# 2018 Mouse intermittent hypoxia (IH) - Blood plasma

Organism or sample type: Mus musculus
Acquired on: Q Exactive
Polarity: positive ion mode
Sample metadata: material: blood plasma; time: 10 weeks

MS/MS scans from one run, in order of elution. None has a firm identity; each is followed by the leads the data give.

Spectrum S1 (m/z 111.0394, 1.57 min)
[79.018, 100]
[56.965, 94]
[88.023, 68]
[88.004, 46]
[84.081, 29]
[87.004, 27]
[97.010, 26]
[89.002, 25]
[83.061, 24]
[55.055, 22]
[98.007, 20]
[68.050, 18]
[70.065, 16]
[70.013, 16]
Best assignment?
No confident match or formula.

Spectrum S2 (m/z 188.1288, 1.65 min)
[146.060, 100]
[102.055, 44] "C4H8NO2+ (loss of C5H10O)"
[153.091, 43] "C9H13O2+ (loss of H2O + NH3)"
[135.081, 25] "C9H11O+ (loss of 2 H2O + NH3)"
[118.065, 24] "C8H8N+ (loss of CH10O3)"
[144.081, 20]
[88.953, 15]
[171.102, 15] "C9H15O3+ (loss of NH3)"
[147.064, 11]
[84.081, 11] "C5H10N+ (loss of C4H8O3)"
[162.055, 10]
[93.070, 8] "C7H9+ (loss of C2H9NO3)"
[111.081, 8] "C7H11O+ (loss of C2H7NO2)"
[107.086, 8] "C8H11+ (loss of CH7NO3)"
What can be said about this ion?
Tentative composition C9H18NO3+.

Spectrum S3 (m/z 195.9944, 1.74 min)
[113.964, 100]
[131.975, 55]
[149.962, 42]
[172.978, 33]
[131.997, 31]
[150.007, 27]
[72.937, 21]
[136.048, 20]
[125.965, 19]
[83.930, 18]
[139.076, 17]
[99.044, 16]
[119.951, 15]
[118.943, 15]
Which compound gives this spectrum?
No annotation.

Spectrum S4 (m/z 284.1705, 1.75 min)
[117.055, 100] "C5H9O3+ (loss of C6H17NO4)"
[59.050, 35] "C3H7O+"
[103.076, 22] "C5H11O2+ (loss of C6H15NO5)"
[89.060, 20] "C4H9O2+ (loss of C7H17NO5)"
[267.144, 17] "C11H23O7+ (loss of NH3)"
[133.087, 16] "C6H13O3+ (loss of C5H13NO4)"
[147.102, 11] "C7H15O3+ (loss of C4H11NO4)"
[87.044, 11] "C4H7O2+ (loss of C7H19NO5)"
[103.039, 10] "C4H7O3+ (loss of C7H19NO4)"
[207.123, 7] "C9H19O5+ (loss of C2H7NO2)"
[131.071, 4] "C6H11O3+ (loss of C5H15NO4)"
[161.081, 4]
[80.948, 4]
[219.123, 3]
What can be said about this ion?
[M+NH4]+ of C11H22O7; best candidate, uncertain: COC(=O)COCCOCCOCCOCCO.
Structure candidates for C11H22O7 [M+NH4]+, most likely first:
COC(=O)COCCOCCOCCOCCO (0.65)
something else (0.35)

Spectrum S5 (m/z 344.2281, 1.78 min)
[89.060, 100] "C4H9O2+ (*CCOCCO)"
[133.086, 65] "C6H13O3+ (*CCOCCOCCO)"
[112.100, 29]
[327.202, 28] "C14H31O8+ (loss of NH3)"
[177.113, 14] "C8H17O4+ (*CCOCCOCCOCCO)"
[302.020, 13]
[70.065, 6]
[328.205, 5]
[90.063, 5]
[134.090, 4]
[72.937, 4]
[174.009, 3]
[114.935, 3]
[243.007, 3]
Which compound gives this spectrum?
[M+NH4]+ of C14H30O8, probably heptaethylene glycol, OCCOCCOCCOCCOCCOCCOCCO. Likely class: Organooxygen compounds.
Structure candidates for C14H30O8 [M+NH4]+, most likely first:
heptaethylene glycol, OCCOCCOCCOCCOCCOCCOCCO (0.89)
something else (0.11)

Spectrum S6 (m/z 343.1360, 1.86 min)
[167.105, 100] "C8H16NaO2+ (loss of C6H8O6)"
[89.060, 48] "C4H9O2+"
[112.100, 34]
[133.087, 18] "C6H13O3+"
[168.108, 15]
[327.201, 14]
[127.112, 8] "C8H15O+"
[285.058, 5] "C10H14NaO8+ (loss of C4H10)"
[70.066, 5]
[300.024, 5]
[267.852, 4]
[169.817, 4]
[331.920, 4]
[87.909, 3]
Identity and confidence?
Likely formula C14H24O8 ([M+Na]+, ion C14H24NaO8+).

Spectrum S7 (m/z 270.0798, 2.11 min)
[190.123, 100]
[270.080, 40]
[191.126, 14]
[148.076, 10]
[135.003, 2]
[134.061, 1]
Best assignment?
Losses from the precursor: SO3 to 190.123. Candidate ion formulas, none certain: C12H16NO4S+ 0.69. Top candidate: [M+H]+ of C12H15NO4S. If C12H16NO4S+: main product ions: 190.123 C12H16NO+, 148.076 C9H10NO+.

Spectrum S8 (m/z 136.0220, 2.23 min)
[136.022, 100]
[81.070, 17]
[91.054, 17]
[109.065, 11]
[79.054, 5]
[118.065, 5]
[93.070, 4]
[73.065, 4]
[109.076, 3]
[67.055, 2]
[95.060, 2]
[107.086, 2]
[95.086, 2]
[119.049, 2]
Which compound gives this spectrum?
Tentative composition C7H6NS+. The call may need more than this one scan.

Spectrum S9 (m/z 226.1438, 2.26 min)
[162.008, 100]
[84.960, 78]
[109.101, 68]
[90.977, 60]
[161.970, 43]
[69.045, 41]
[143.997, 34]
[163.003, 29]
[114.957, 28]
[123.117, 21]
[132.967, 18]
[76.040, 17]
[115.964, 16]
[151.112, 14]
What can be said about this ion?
Composition C12H20NO3+; not identified further. This ion alone may not settle the call. Some main peaks are unassigned, so the spectrum may be mixed.

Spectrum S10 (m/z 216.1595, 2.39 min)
[99.044, 100] "C5H7O2+ (loss of C6H15NO)"
[155.071, 56]
[173.081, 52]
[80.948, 37]
[181.123, 36] "C11H17O2+ (loss of H2O + NH3)"
[163.112, 34] "C11H15O+ (loss of 2 H2O + NH3)"
[111.044, 27] "C6H7O2+ (loss of C5H15NO)"
[102.055, 27] "C4H8NO2+ (loss of C7H14O)"
[139.076, 22] "C8H11O2+ (loss of C3H11NO)"
[157.026, 21]
[121.102, 21] "C9H13+ (loss of C2H9NO3)"
[189.088, 20]
[97.101, 14] "C7H13+ (loss of C4H9NO3)"
[125.096, 14] "C8H13O+ (loss of C3H9NO2)"
What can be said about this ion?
Tentative composition C11H22NO3+.

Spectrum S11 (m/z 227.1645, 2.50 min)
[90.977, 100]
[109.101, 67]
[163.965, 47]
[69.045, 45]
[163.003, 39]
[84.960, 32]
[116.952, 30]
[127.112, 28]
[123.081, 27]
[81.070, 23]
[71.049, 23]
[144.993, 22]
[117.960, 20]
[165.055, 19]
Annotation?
Likely formula C13H22O3 ([M+H]+, ion C13H23O3+). Some main peaks are unassigned, so the spectrum may be mixed.

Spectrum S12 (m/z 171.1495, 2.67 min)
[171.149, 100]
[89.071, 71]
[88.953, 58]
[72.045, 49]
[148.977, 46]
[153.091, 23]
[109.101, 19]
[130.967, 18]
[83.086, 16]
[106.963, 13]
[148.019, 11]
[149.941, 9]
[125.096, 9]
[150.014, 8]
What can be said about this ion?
Composition C9H19N2O+; not identified further.

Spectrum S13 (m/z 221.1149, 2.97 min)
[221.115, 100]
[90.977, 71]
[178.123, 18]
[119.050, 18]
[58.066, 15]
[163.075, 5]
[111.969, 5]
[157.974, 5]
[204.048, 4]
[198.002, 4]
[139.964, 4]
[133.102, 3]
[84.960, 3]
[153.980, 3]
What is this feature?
Composition C11H18NaO3+; not identified further. This ion alone may not settle the call.

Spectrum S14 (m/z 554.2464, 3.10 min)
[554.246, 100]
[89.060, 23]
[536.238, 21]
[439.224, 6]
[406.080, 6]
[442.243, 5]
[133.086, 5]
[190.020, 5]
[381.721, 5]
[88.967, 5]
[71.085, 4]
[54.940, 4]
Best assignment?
Low-mass fragments fit 133.086 C6H13O3+, 89.060 C4H9O2+, 71.085 C5H11+. Possible markers: 133.086 (polyethylene glycol unit), 89.060 (polyethylene glycol unit). Candidate ion formulas, none certain: C27H37N3NaO8+ 0.21.

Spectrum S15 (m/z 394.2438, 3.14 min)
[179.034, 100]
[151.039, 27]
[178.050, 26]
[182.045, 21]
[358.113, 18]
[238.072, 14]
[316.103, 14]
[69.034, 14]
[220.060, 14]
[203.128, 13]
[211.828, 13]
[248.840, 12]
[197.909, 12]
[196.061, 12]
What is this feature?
Low-mass fragments fit 69.034 C4H5O+.

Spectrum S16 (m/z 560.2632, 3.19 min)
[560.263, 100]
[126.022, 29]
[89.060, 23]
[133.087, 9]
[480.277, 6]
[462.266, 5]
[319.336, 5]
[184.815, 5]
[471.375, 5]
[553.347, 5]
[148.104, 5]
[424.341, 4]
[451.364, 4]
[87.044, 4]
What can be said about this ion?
Low-mass fragments fit 133.087 C6H13O3+, 89.060 C4H9O2+, 87.044 C4H7O2+. Possible markers: 133.087 (polyethylene glycol unit), 89.060 (polyethylene glycol unit).

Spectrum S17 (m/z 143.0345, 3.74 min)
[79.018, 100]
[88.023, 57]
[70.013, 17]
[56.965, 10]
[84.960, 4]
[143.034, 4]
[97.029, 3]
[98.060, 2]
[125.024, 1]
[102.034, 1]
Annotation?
Losses from the precursor: CH2O2 + H2O to 79.018. Low-mass fragments fit 79.018 C5H3O+.

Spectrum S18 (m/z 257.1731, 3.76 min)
[257.173, 100] "C12H26NaO4+ precursor"
[140.069, 44]
[95.086, 27] "C7H11+ (loss of C5H15NaO4)"
[81.070, 13] "C6H9+ (loss of C6H17NaO4)"
[141.091, 12] "C8H13O2+ (loss of C4H13NaO2)"
[85.065, 12] "C5H9O+ (loss of C7H17NaO3)"
[175.148, 10]
[223.169, 10]
[163.148, 10] "C12H19+ (loss of H7NaO4)"
[93.070, 10] "C7H9+ (loss of C5H17NaO4)"
[83.086, 10] "C6H11+ (loss of C6H15NaO4)"
[99.081, 9] "C6H11O+ (loss of C6H15NaO3)"
[221.154, 9]
[80.948, 9]
What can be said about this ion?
Likely formula C12H26O4 ([M+Na]+, ion C12H26NaO4+). This ion alone may not settle the call.

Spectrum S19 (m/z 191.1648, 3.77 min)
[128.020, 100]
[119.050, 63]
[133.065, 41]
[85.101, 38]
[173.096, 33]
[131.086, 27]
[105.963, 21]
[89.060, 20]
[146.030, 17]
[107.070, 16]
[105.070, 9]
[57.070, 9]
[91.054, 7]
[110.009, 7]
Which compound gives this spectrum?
Composition C10H23O3+; not identified further. A better scan would help confirm this. Some main peaks are unassigned, so the spectrum may be mixed.

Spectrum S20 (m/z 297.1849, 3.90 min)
[297.185, 100] "C20H25O2+ precursor"
[145.102, 54] "C11H13+ (loss of C9H12O2)"
[232.929, 42]
[250.939, 27]
[251.180, 26] "C19H23+ (loss of CH2O2)"
[95.086, 25] "C7H11+"
[195.118, 16] "C15H15+ (loss of C5H10O2)"
[81.070, 15] "C6H9+"
[236.156, 8] "C18H20+•"
[107.086, 7] "C8H11+ (loss of C12H14O2)"
[84.960, 6]
[209.133, 6] "C16H17+ (loss of C4H8O2)"
[133.102, 6] "C10H13+ (loss of C10H12O2)"
[204.933, 6]
What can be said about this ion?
Composition C20H25O2+; not identified further. A better scan would help confirm this.

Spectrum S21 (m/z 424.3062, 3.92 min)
[353.248, 100] "C24H33O2+ (loss of H9NO3)"
[335.237, 53] "C24H31O+ (loss of H11NO4)"
[371.259, 38] "C24H35O3+ (loss of 2 H2O + NH3)"
[271.170, 35]
[354.251, 31]
[317.227, 22]
[389.269, 20] "C24H37O4+ (loss of H2O + NH3)"
[245.154, 19]
[253.159, 18]
[235.149, 17]
[336.241, 15]
[372.262, 11]
[227.143, 10] "C16H19O+ (loss of C8H23NO4)"
[209.133, 10] "C16H17+"
Identity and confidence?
[M+NH4]+ of C24H38O5; best candidate, uncertain: 7-Ketodeoxycholic acid, CC(CCC(=O)O)C1CCC2C3C(=O)CC4CC(O)CCC4(C)C3CC(O)C12C. Likely class: Steroids and steroid derivatives.
Structure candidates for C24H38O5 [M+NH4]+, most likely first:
7-Ketodeoxycholic acid, CC(CCC(=O)O)C1CCC2C3C(=O)CC4CC(O)CCC4(C)C3CC(O)C12C (0.67)
something else (0.33)

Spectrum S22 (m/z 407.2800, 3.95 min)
[353.248, 100] "C24H33O2+ (loss of 3 H2O)"
[243.139, 47]
[354.252, 38]
[335.237, 29] "C24H31O+ (loss of H8O4)"
[371.259, 27] "C24H35O3+ (loss of 2 H2O)"
[307.242, 16] "C23H31+ (loss of CH8O5)"
[245.154, 11] "C16H21O2+ (loss of C8H18O3)"
[355.262, 10]
[253.158, 9]
[267.206, 8]
[389.197, 7]
[171.103, 7]
[263.907, 6]
[390.269, 6]
Best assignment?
[M+H]+ of C24H38O5; best candidate, uncertain: 3-alpha-7-beta-12-keto, CC(CCC(=O)O)C1CCC2C3C(O)CC4CC(O)CCC4(C)C3CC(=O)C12C. Likely class: Steroids and steroid derivatives.
Structure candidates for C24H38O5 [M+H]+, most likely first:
3-alpha-7-beta-12-keto, CC(CCC(=O)O)C1CCC2C3C(O)CC4CC(O)CCC4(C)C3CC(=O)C12C (0.57)
3alpha,12beta-Dihydroxy-11-oxo-5beta-cholan-24-oic Acid, CC(CCC(=O)O)C1CCC2C3CCC4CC(O)CCC4(C)C3C(=O)C(O)C12C (0.04)
3alpha,9alpha-Dihydroxy-11-oxo-5beta-cholan-24-oic Acid, CC(CCC(=O)O)C1CCC2C3CCC4CC(O)CCC4(C)C3(O)C(=O)CC12C (0.03)
CC(CCC(=O)O)C1CCC2C3C(O)C(=O)C4CC(O)CCC4(C)C3CCC12C (0.03)
something else (0.33)

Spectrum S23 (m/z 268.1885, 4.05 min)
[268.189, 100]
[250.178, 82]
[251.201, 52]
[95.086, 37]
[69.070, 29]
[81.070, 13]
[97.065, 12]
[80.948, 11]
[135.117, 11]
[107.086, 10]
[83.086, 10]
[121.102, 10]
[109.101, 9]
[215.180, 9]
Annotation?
Losses from the precursor: H2O to 250.178. Low-mass fragments fit 83.086 C6H11+, 69.070 C5H9+.

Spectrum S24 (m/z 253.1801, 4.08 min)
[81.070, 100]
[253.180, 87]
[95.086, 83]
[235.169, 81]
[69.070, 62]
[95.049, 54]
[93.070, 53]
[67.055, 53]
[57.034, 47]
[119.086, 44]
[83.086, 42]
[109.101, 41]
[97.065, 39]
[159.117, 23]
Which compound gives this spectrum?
Losses from the precursor: H2O to 235.169. Low-mass fragments fit 119.086 C9H11+, 109.101 C8H13+, 97.065 C6H9O+, 95.086 C7H11+, 95.049 C6H7O+, 93.070 C7H9+, 83.086 C6H11+, 81.070 C6H9+, 69.070 C5H9+, 67.055 C5H7+, 57.034 C3H5O+.

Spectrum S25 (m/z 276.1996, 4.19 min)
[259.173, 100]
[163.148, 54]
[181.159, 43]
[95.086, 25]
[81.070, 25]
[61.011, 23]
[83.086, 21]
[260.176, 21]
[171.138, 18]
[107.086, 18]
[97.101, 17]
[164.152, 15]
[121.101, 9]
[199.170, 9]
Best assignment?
Losses from the precursor: NH3 to 259.173. Candidate ion formulas, none certain: C14H30NO2S+ 0.87. Top candidate: [M+H]+ of C14H29NO2S. If C14H30NO2S+: peaks explained: 259.173 C14H27O2S+, 199.170 C12H23O2+, 181.159 C12H21O+, 171.138 C10H19O2+, 163.148 C12H19+, 121.101 C9H13+, 107.086 C8H11+, 97.101 C7H13+, 95.086 C7H11+, 83.086 C6H11+, 81.070 C6H9+, 61.011 C2H5S+.

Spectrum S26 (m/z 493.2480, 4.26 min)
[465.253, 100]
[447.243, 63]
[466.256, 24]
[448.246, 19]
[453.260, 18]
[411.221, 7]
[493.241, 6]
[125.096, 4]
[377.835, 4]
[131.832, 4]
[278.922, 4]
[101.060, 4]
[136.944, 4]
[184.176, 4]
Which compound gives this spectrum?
Losses from the precursor: CO to 465.253, CH2O2 to 447.243.

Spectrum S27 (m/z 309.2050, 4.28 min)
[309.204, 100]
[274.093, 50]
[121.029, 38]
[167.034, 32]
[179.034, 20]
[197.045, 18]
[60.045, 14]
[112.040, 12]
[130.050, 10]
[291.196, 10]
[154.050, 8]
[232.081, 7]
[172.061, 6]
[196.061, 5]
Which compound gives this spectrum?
Losses from the precursor: H2O to 291.196. Low-mass fragments fit 60.045 C2H6NO+.

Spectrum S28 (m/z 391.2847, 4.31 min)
[355.263, 100] "C24H35O2+ (loss of 2 H2O)"
[149.024, 67] "C8H5O3+"
[356.267, 39]
[213.165, 24] "C16H21+ (loss of C8H18O4)"
[360.254, 22]
[373.275, 18] "C24H37O3+ (loss of H2O)"
[121.102, 14] "C9H13+"
[161.132, 14] "C12H17+"
[71.086, 12] "C5H11+"
[159.117, 12] "C12H15+"
[167.034, 7] "C8H7O4+"
[227.143, 7]
[207.139, 7] "C13H19O2+ (loss of C11H20O2)"
[107.086, 7] "C8H11+"
What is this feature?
[M+H-H2O]+ of C24H40O5; a weak lead is cholic acid, CC(CCC(=O)O)C1CCC2C3C(O)CC4CC(O)CCC4(C)C3CC(O)C12C or something close to it. Likely class: Steroids and steroid derivatives.
Structure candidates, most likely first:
3alpha,12beta-Dihydroxy-5beta-chol-9(11)-en-24-oic Acid, CC(CCC(=O)O)C1CCC2C3CCC4CC(O)CCC4(C)C3=CC(O)C12C as [M+H]+ (0.14)
3beta-Hydroxy-11-oxo-5beta-cholan-24-oic Acid, CC(CCC(=O)O)C1CCC2C3CCC4CC(O)CCC4(C)C3C(=O)CC12C as [M+H]+ (0.04)
CC(CCC(=O)O)C1CCC2C3C(O)CC4CC(O)CCC4(C)C3C(O)CC12C as [M+H-H2O]+ (0.04)
cholic acid, CC(CCC(=O)O)C1CCC2C3C(O)CC4CC(O)CCC4(C)C3CC(O)C12C as [M+H-H2O]+ (0.03)
something else (0.75)

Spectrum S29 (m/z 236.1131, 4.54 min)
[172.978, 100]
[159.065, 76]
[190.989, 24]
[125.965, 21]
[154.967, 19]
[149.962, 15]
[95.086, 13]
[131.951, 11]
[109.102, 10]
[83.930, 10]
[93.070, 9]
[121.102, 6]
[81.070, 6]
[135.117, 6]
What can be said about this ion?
Composition C9H18NO6+; not identified further. Some main peaks are unassigned, so the spectrum may be mixed.
